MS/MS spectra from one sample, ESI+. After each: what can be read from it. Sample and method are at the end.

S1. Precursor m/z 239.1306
main peaks (> 15 %): 163.079; 105.035 [C7H5O+]
other peaks (≤ 15 %): 215.057; 197.131; 197.016; 179.117; 150.984; 115.007; 108.046; 106.040; 95.051 [C6H7O+]
Annotation: C13H19O4+; most likely C13H18O4 as [M+H]+. No structure assigned. Likely class: Benzene and substituted derivatives. A better scan would help confirm this. (p = 0.92). Observed at 0.8 min.

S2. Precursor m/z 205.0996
main peaks (> 15 %): 159.094; 146.062 [C9H8NO+ (loss of C2H5NO)]; 144.083 [C10H10N+ (loss of CH3NO2)]; 143.075; 142.066 [C10H8N+ (loss of CH5NO2)]; 132.082 [C9H10N+ (piece *Cc1c[nH]c2ccccc12)]; 130.066 [C9H8N+ indolylmethyl (quinolinium)]; 118.067 [C8H8N+ (piece *c1c[nH]c2ccccc12)]; 117.059; 115.056 [C9H7+ (loss of C2H6N2O2)]
other peaks (≤ 15 %): 188.073 [C11H10NO2+ (loss of NH3)]; 170.062 [C11H8NO+ (loss of H2O + NH3)]; 147.065; 119.069; 91.056
Annotation: Likely Tryptophan, NC(Cc1c[nH]c2ccccc12)C(=O)O (C11H12N2O2, [M+H]+). Likely class: Indoles and derivatives. (p = 0.72). Observed at 0.9 min.
Chance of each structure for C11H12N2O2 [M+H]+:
  Tryptophan, NC(Cc1c[nH]c2ccccc12)C(=O)O: 0.72
  none of these: 0.28

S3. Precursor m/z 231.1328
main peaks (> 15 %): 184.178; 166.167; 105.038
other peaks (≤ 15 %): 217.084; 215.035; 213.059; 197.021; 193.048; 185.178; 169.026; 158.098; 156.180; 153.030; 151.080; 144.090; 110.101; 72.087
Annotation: Ion formula probably C13H20NaO2+. This ion alone may not settle the call. Much of the strong signal is not assigned to this ion. Observed at 3.0 min.

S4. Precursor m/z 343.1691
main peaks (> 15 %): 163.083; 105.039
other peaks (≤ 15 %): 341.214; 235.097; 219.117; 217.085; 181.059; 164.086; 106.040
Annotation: Ion formula probably C19H23N2O4+. A better scan would help confirm this. Much of the strong signal is not assigned to this ion. Observed at 3.1 min.

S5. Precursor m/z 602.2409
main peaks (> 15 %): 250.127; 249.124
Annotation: Formula candidates: C34H36NO9+, score 0.09. Observed at 3.1 min.

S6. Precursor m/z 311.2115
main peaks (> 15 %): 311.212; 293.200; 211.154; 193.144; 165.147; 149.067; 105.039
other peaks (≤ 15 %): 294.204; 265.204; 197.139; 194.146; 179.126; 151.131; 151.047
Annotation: Formula candidates: C15H27N4O3+, score 0.40. Precursor loses H2O to 293.200. Observed at 3.2 min.

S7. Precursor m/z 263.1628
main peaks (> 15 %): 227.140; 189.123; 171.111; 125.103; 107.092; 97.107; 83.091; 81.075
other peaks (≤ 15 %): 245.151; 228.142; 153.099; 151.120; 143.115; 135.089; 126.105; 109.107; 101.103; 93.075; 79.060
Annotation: Precursor loses H2O to 245.151, 2 H2O to 227.140. Observed at 3.4 min.

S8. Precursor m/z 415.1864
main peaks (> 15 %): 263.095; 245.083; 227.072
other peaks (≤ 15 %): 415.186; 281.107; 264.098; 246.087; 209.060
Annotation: Formula candidates: C22H27N2O6+, score 0.28. Observed at 3.5 min.

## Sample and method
Organism: Homo sapiens
MS platform: maXis
Preparation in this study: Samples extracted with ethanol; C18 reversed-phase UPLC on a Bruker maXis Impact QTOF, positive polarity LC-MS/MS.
This injection: material: oral cavity swab; clinical group: healthy late preterm infant; method: C18 RP-UPLC maXis Impact positive mode
MassIVE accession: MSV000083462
